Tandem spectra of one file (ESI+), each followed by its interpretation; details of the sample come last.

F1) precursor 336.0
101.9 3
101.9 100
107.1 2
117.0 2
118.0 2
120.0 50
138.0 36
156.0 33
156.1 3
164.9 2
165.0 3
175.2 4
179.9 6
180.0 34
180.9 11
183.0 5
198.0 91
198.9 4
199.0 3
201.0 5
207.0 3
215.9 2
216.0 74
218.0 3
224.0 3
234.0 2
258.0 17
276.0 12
Reads as inorganic or metal-containing ion. Estimated probability 0.80. Elutes at 3.6 min.

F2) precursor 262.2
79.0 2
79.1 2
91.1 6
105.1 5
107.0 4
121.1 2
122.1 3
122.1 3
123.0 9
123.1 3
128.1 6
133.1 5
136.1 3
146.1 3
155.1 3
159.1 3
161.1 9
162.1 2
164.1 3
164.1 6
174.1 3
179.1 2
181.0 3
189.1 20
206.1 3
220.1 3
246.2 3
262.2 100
Main product ions: 189.1 C12H13O2+, 161.1 C11H13O+, 91.1 C7H7+. Tentative composition C16H24NO2+. Estimated probability 0.59. Elutes at 7.8 min.
Possible structures for C16H23NO2 [M+H]+ (probability): 11% 3-ethyl-3-(3-methoxyphenyl)-1-methylazepan-2-one, CCC1(c2cccc(OC)c2)CCCCN(C)C1=O | 89% none of these

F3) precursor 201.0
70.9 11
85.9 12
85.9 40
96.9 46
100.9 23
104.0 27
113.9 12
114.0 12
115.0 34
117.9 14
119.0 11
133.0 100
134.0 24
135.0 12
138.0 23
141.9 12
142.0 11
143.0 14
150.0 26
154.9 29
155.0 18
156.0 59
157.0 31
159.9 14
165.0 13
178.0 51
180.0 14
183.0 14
Reads as inorganic or metal-containing ion. This scan alone may not settle the call. Estimated probability 0.76. Elutes at 7.9 min.

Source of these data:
Acquired on: Maxis II HD Bruker q-TOF
Sample: run type: standard
Study: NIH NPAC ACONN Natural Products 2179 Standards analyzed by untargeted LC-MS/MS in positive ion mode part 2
